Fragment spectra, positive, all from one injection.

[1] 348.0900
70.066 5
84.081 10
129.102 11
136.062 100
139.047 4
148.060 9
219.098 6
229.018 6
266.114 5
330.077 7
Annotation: Fragments with one fitting formula: 136.062 C5H6N5+, 129.102 C6H13N2O+, 84.081 C5H10N+, 70.066 C4H8N+. Elutes at 0.3 min.

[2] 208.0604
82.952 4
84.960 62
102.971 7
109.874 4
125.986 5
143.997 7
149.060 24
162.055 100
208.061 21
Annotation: Probably not a sample metabolite as such: calcium adduct ion, CaC4H14N3O4+. (p = 0.60). Elutes at 2.1 min.

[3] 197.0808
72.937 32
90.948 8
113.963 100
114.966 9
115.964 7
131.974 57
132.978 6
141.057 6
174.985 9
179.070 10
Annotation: Likely inorganic or metal-containing ion. This scan alone may not settle the call. (p = 0.78). Elutes at 2.2 min.

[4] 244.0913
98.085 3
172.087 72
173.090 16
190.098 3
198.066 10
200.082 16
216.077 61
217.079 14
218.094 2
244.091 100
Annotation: Tentatively lumichrome, Cc1cc2nc3[nH]c(=O)[nH]c(=O)c3nc2cc1C (C12H10N4O2, [M+H]+). Likely class: Pteridines and derivatives. What was isolated is the M+1 isotope of that ion. (p = 0.52). Elutes at 3.2 min.

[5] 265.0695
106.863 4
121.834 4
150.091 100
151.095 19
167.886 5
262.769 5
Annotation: Tentative composition C12H10N4NaO2+. Another ion of the same compound would help confirm this. Elutes at 3.2 min.

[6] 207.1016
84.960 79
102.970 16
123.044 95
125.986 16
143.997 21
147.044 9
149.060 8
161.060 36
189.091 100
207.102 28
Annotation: C12H15O3+; most likely C12H14O3 as [M+H]+. No structure assigned. (p = 0.81). Elutes at 3.3 min.
Peak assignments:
  207.102: C12H15O3+ precursor
  189.091: C12H13O2+ (H2O lost)
  161.060: C10H9O2+ (C2H6O lost)
  149.060: C9H9O2+ (C3H6O lost)
  147.044: C9H7O2+ (C3H8O lost)
  123.044: C7H7O2+ (C5H8O lost)
Candidates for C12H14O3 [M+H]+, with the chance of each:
  7% CC12CCC(Cc3cc(O)c(O)cc31)O2
  5% spiro[3,4-dihydrochromene-2,2'-oxolane]-6-ol, Oc1ccc2c(c1)CCC1(CCCO1)O2
  4% Bruguierol C, CC12CCC(Cc3cc(O)cc(O)c31)O2
  84% not listed

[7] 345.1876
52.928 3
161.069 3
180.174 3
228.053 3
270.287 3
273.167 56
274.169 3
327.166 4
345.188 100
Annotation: C15H30NaO7+; most likely C15H30O7 as [M+Na]+. No structure assigned. This scan alone may not settle the call. (p = 0.91). Elutes at 3.4 min.
Peak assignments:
  345.188: C15H30NaO7+ precursor
  273.167: C12H26NaO5+ (C3H4O2 lost)
Candidates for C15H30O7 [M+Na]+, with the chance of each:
  24% CCCCOCCOCCOCCOCCOCCC(=O)O
  6% CC(O)COC(C)COC(C)COC(C)COCCC(=O)O
  5% CC(O)COC(C)COC(C)COC(C)COC(C)C(=O)O (in silico)
  65% not listed

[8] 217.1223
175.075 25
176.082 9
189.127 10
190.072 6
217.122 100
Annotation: Ion formula C14H17O2+; adduct and structure open. (p = 0.99). Elutes at 3.6 min.
Peak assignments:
  217.122: C14H17O2+ precursor
  189.127: C13H17O+ (CO lost)
  176.082: C11H12O2+•
  175.075: C11H11O2+ (C3H6 lost)
Candidates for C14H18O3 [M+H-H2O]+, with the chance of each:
  22% 2'3'-dihydrosorbicillin, CC=CCCC(=O)c1cc(C)c(O)c(C)c1O
  78% not listed

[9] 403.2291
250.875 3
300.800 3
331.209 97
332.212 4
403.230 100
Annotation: Tentative composition C18H36NaO8+. (p = 0.64). Elutes at 3.9 min.
Peak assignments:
  403.230: C18H36NaO8+ precursor
  331.209: C15H32NaO6+ (C3H4O2 lost)

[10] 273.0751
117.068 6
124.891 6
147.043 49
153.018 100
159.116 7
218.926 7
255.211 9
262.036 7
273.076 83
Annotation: Tentatively naringenin, O=C1CC(c2ccc(O)cc2)Oc2cc(O)cc(O)c21 or a related isomer (C15H12O5, [M+H]+). (p = 0.66). Elutes at 4.1 min.
Peak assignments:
  273.076: C15H13O5+ precursor
  153.018: C7H5O4+ (C8H8O lost)
  147.043: C9H7O2+ (C6H6O3 lost)
Candidates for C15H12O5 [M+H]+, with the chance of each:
  30% Naringenin chalcone, O=C(C=Cc1ccc(O)cc1)c1c(O)cc(O)cc1O
  8% naringenin, O=C1CC(c2ccc(O)cc2)Oc2cc(O)cc(O)c21
  62% not listed

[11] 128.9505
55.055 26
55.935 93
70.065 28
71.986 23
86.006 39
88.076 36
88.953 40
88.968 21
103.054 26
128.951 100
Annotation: Likely inorganic or metal-containing ion. (p = 0.80). Elutes at 4.5 min.

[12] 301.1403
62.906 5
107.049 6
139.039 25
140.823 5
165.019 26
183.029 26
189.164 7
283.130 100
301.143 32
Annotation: Tentative composition C16H22NaO4+. (p = 0.85). Elutes at 4.6 min.
Peak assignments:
  301.143: C16H22NaO4+ precursor
  283.130: C16H20NaO3+ (H2O lost)
  189.164: C14H21+ (C2HNaO4 lost)
  165.019: C8H5O4+ (C8H17Na lost)
  139.039: C7H7O3+ (C9H15NaO lost)
  107.049: C7H7O+ (C9H15NaO3 lost)

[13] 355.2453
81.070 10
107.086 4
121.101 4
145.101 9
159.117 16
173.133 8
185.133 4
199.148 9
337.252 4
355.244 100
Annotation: Fragments with one fitting formula: 173.133 C13H17+, 145.101 C11H13+, 121.101 C9H13+, 107.086 C8H11+, 81.070 C6H9+. Elutes at 4.6 min.

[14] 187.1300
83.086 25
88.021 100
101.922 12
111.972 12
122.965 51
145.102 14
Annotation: No annotation. Elutes at 6.3 min.

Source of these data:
Source: Rattus
Mass spectrometer: Q Exactive
Preparation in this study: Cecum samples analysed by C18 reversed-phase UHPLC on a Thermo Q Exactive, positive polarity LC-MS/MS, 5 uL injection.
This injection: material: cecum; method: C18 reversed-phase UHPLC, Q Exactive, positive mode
Project: SEED - Rat Cecum
